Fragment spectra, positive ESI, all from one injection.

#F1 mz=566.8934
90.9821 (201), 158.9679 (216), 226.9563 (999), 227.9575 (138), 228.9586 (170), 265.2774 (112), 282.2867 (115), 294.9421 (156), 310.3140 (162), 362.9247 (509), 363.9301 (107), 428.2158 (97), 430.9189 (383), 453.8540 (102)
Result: Reads as inorganic or metal-containing ion. This scan alone may not settle the call. Confidence 0.52. Retention time: 9.9 min.

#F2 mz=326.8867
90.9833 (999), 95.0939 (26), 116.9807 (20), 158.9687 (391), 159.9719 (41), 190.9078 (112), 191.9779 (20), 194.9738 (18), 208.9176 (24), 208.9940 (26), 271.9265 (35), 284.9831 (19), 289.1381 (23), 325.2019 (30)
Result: Reads as inorganic or metal-containing ion. Confidence 0.80. Retention time: 9.9 min.

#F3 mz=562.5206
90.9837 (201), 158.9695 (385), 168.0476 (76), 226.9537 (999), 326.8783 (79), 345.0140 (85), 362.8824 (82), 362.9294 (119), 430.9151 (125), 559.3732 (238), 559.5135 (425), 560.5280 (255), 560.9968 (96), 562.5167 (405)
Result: Ion formula probably C36H68NO3+. This scan alone may not settle the call. Some main peaks are unassigned, so the spectrum may be mixed. Retention time: 10.0 min.

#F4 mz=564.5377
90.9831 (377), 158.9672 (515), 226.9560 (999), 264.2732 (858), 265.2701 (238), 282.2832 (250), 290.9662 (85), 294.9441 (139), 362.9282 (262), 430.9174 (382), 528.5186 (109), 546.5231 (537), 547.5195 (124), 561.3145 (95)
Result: Composition C36H70NO3+; not identified further. This scan alone may not settle the call. Some main peaks are unassigned, so the spectrum may be mixed. Retention time: 9.9 min.

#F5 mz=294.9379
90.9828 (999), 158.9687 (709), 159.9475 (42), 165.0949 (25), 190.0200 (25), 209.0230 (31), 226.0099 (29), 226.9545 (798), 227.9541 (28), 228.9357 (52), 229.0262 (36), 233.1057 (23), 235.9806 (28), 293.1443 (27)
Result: Reads as inorganic or metal-containing ion. Confidence 0.80. Retention time: 10.0 min.

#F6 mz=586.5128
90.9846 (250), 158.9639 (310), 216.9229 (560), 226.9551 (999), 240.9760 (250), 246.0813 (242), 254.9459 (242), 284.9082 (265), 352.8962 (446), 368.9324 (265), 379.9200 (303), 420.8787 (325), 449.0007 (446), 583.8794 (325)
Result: Ion formula probably C36H69NNaO3+. Another ion of the same compound would help confirm this. Some main peaks are unassigned, so the spectrum may be mixed. Retention time: 9.8 min.

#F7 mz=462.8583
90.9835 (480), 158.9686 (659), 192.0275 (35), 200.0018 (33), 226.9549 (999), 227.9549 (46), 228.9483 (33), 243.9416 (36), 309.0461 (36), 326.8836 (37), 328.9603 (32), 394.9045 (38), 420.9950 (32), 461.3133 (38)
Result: Reads as inorganic or metal-containing ion. Confidence 0.80. Retention time: 9.9 min.

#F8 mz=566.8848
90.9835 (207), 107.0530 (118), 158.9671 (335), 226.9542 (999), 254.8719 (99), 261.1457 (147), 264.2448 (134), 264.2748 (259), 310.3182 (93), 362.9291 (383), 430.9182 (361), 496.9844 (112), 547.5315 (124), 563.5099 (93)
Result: Reads as inorganic or metal-containing ion. This scan alone may not settle the call. Confidence 0.60. Retention time: 9.8 min.

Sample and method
Organism or sample type: Homo sapiens
Mass spectrometer: impact
Run details: method: C18 reverse phase, ESI positive, Maxis Impact HD; material: feces; extract: ethanol-water (9:1); time: day 12; clinical group: healthy
Project: Malawi Legume Study
Repository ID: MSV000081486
